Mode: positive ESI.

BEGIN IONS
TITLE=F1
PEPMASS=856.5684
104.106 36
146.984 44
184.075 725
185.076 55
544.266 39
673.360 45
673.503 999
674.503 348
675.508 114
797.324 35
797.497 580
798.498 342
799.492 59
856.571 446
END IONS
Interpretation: A weak lead: PC 36:2;O3, C44H84NO11P, [M+Na]+. Confidence 0.58. Eluted at 6.9 min.
Peak assignments: 146.984 C4H4O4P+; 797.497 C41H75NaO11P+ loss of C3H9N; 856.571 C44H84NNaO11P+ (precursor)

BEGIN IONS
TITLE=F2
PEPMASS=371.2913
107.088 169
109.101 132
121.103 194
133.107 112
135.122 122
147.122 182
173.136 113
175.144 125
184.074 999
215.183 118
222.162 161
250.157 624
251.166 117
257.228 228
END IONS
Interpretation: Small ions: 121.103 C9H13+. Eluted at 5.9 min.

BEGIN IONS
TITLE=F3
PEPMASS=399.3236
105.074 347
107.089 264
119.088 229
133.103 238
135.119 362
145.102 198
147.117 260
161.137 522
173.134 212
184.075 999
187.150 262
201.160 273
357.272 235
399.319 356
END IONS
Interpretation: Small ions: 147.117 C11H15+. Eluted at 7.1 min.

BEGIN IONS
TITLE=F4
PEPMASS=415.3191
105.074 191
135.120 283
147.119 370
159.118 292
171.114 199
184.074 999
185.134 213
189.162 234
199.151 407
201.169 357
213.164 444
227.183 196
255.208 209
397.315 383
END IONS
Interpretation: Unknown. Eluted at 6.6 min.

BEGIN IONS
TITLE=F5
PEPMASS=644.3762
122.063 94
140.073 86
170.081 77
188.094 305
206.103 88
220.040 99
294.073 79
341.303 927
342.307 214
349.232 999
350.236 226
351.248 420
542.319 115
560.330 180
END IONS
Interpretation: C29H59NO12P+; most likely C29H58NO12P as [M+H]+. No structure assigned. Class: Glycerophospholipids. Confidence 0.77. Eluted at 6.2 min.
Peak assignments: 170.081 C8H12NO3+; 206.103 C8H16NO5+; 294.073 C10H17NO7P+; 341.303 C21H41O3+; 560.330 C28H51NO8P+ loss of CH8O4
Structure candidates for C29H58NO12P [M+H]+, most likely first: CCCCCCCCCCCCCCCCCC(=O)OC(CO)COP(=O)(O)OCCNCC1(O)OCC(O)C(O)C1O (20%); CCCCCCCCCCCCCCCCCC(=O)OCC(O)COP(=O)(O)OCCNCC1(O)OCC(O)C(O)C1O (19%); not listed (61%)

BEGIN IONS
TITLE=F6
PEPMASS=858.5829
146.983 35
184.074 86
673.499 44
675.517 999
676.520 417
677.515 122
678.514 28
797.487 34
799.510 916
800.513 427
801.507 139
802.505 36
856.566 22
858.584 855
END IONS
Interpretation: C46H85NO11P+; most likely C46H84NO11P as [M+H]+. No structure assigned. A better scan would help confirm this. Confidence 0.74. Eluted at 7.2 min.
Peak assignments: 799.510 C43H76O11P+ loss of C3H9N; 858.584 C46H85NO11P+ (precursor)

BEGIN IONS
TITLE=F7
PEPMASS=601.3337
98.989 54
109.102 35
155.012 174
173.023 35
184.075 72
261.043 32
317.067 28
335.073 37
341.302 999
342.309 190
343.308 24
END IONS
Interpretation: Probably LPI 18:0, C27H53O12P, as [M+H]+. Confidence 0.77. Eluted at 6.7 min.
Peak assignments: 341.302 C21H41O3+

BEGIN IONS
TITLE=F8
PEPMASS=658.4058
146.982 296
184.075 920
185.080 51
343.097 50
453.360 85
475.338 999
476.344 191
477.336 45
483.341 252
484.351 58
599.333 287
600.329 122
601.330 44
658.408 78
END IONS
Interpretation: Ion formula probably C32H62NNaO9P+. Class: Glycerophospholipids. A better scan would help confirm this. Confidence 0.75. Eluted at 6.6 min.
Peak assignments: 146.982 C2H5NaO4P+; 599.333 C29H53NaO9P+ loss of C3H9N; 600.329 C28H52NNaO9P+ loss of C4H10; 658.408 C32H62NNaO9P+ (precursor)

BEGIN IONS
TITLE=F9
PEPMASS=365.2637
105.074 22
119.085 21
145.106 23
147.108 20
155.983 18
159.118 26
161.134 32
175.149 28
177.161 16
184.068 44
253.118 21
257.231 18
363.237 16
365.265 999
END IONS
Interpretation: Ion formula probably C22H37O4+. A better scan would help confirm this. Eluted at 7.1 min.

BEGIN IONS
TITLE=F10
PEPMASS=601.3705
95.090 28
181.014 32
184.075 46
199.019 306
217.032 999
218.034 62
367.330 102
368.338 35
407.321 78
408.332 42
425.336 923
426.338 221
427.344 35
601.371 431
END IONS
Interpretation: Ion formula probably C33H54NaO8+. This ion alone may not settle the call. Confidence 0.62. Eluted at 7.1 min.
Peak assignments: 217.032 C6H10NaO7+; 425.336 C27H46NaO2+; 601.371 C33H54NaO8+ (precursor)

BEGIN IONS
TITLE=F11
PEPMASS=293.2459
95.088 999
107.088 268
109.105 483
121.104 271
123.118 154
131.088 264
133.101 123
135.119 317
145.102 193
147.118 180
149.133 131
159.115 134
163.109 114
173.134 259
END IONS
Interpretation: Ion formula C19H33O2+; adduct and structure open. A better scan would help confirm this. Some main peaks are unassigned, so the spectrum may be mixed. Eluted at 6.8 min.

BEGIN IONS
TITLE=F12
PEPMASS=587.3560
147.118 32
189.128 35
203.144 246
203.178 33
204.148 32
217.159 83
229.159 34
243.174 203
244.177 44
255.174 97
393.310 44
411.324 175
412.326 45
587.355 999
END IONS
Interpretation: Ion formula probably C34H51O8+. Confidence 0.69. Eluted at 5.6 min.
Peak assignments: 147.118 C11H15+; 189.128 C13H17O+; 203.144 C14H19O+; 203.178 C15H23+; 217.159 C15H21O+; 229.159 C16H21O+; 243.174 C17H23O+; 255.174 C18H23O+; 411.324 C28H43O2+; 587.355 C34H51O8+ (precursor)

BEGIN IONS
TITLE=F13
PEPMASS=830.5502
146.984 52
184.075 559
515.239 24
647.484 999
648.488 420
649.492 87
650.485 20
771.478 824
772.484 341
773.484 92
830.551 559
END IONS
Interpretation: Probably PC 34:1;O3, C42H82NO11P, as [M+Na]+. Confidence 0.81. Eluted at 6.7 min.
Peak assignments: 146.984 C4H4O4P+; 771.478 C39H73NaO11P+ loss of C3H9N; 830.551 C42H82NNaO11P+ (precursor)

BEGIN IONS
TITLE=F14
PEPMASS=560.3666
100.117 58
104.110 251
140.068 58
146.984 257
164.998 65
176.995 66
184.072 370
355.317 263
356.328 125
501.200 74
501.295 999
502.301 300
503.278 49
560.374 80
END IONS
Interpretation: A weak lead: LPC 19:0, C27H56NO7P, [M+Na]+. Confidence 0.53. Eluted at 6.7 min.
Peak assignments: 140.068 C5H11NNaO2+; 146.984 C4H4O4P+; 355.317 C22H43O3+; 501.295 C24H47NaO7P+ loss of C3H9N; 560.374 C27H56NNaO7P+ (precursor)

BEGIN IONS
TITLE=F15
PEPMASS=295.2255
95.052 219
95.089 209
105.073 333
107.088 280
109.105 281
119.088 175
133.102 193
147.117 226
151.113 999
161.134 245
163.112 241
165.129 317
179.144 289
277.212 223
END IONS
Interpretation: Ion formula C18H31O3+; adduct and structure open. A better scan would help confirm this. Some main peaks are unassigned, so the spectrum may be mixed. Eluted at 6.2 min.

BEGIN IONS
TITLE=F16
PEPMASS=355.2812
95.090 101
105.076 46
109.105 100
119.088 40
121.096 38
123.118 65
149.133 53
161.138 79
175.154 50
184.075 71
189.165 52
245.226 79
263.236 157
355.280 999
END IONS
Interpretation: Small ions: 149.133 C11H17+, 123.118 C9H15+, 121.096 C4H13N2O2+. Eluted at 6.9 min.

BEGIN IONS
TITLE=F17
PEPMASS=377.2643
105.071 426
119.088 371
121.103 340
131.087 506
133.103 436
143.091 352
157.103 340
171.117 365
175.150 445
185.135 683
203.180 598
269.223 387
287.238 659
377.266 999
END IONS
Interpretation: Ion formula C21H38NaO4+; adduct and structure open. This ion alone may not settle the call. Confidence 0.97. Eluted at 6.9 min.
Peak assignments: 105.071 C8H9+; 131.087 C10H11+; 171.117 C13H15+; 175.150 C13H19+; 203.180 C15H23+; 287.238 C20H31O+ loss of CH7NaO3; 377.266 C21H38NaO4+ (precursor)

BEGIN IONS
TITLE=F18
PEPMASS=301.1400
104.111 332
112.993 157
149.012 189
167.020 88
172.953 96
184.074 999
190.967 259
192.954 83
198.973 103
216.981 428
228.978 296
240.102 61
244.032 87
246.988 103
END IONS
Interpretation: Likely calcium adduct ion: CaC10H26N2O4Na+. Confidence 0.57. Eluted at 6.4 min.

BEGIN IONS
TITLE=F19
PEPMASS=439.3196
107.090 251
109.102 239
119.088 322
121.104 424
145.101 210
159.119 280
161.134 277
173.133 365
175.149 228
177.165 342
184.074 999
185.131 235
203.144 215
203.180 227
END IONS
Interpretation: Small ions: 173.133 C13H17+, 145.101 C11H13+, 109.102 C8H13+. Eluted at 6.1 min.

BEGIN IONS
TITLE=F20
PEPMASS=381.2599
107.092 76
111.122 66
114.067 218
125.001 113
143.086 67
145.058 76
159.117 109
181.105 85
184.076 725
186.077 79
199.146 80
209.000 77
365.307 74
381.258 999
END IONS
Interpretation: Small ions: 159.117 C12H15+, 143.086 C11H11+. Eluted at 5.6 min.

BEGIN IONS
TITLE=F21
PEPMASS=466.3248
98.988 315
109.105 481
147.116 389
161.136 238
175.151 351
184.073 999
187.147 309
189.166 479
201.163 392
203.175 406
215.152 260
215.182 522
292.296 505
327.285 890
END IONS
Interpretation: Ion formula probably C23H49NO6P+. A better scan would help confirm this. Eluted at 6.2 min.

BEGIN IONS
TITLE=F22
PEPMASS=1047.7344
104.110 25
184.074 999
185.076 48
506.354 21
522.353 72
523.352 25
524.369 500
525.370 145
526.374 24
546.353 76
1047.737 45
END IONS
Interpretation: Ion formula probably C52H109N2O14P2+. Confidence 0.80. Eluted at 6.3 min.

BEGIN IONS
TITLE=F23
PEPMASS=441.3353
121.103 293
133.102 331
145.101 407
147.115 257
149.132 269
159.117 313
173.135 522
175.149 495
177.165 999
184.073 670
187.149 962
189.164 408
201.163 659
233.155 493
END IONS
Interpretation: Small ions: 159.117 C12H15+, 145.101 C11H13+. Eluted at 6.9 min.

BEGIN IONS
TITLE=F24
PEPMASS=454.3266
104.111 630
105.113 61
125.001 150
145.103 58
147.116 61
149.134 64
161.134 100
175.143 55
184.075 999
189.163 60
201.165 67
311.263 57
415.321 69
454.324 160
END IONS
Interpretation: Ion formula C22H49NO6P+; adduct and structure open. Eluted at 5.5 min.

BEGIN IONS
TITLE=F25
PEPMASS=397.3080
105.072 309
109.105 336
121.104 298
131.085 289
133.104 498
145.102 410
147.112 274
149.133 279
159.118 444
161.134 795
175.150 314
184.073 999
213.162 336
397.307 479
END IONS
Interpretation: Small ions: 149.133 C11H17+, 147.112 C6H15N2O2+. Eluted at 6.4 min.

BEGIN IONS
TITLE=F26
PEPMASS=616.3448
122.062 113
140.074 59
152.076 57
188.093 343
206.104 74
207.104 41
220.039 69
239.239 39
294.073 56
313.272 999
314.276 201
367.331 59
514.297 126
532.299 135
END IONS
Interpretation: C27H55NO12P+; most likely C27H54NO12P as [M+H]+. No structure assigned. Confidence 0.88. Eluted at 5.7 min.
Peak assignments: 188.093 C8H14NO4+; 206.104 C8H16NO5+; 294.073 C10H17NO7P+; 313.272 C19H37O3+; 532.299 C26H47NO8P+ loss of CH8O4
Structure candidates for C27H54NO12P [M+H]+, most likely first: CCCCCCCCCCCCCCCC(=O)OCC(O)COP(=O)(O)OCCNCC1(O)OCC(O)C(O)C1O (41%); CCCCCCCCCCCCCCCC(=O)OC(CO)COP(=O)(O)OCCNCC1(O)OCC(O)C(O)C1O (13%); not listed (46%)

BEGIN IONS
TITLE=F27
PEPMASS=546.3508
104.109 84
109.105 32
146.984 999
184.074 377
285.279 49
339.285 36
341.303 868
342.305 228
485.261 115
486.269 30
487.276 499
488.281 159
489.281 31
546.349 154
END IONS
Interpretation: Probably LPC 18:0, C26H54NO7P, as [M+Na]+. Confidence 0.78. Eluted at 6.3 min.
Peak assignments: 104.109 C5H14NO+; 146.984 C4H4O4P+; 285.279 C18H37O2+; 341.303 C21H41O3+; 487.276 C23H45NaO7P+ loss of C3H9N

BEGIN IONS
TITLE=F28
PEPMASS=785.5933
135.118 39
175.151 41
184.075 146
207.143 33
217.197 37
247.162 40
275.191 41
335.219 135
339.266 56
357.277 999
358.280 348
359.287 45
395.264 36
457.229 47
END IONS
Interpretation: Ion formula probably C48H81O8+. Confidence 0.85. Eluted at 5.6 min.
Peak assignments: 335.219 C20H31O4+; 339.266 C24H35O+; 357.277 C24H37O2+

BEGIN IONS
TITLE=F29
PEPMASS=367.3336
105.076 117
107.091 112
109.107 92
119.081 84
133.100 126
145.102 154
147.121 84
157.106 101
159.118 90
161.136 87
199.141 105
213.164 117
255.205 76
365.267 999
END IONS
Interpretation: Ion formula C27H43+; adduct and structure open. A better scan would help confirm this. Some main peaks are unassigned, so the spectrum may be mixed. Eluted at 7.1 min.

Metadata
Source given for the study: animalia
Instrument: maXis
Preparation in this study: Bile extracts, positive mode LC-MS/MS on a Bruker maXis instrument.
Method: positive mode LC-MS/MS, maXis
Material: bile
Data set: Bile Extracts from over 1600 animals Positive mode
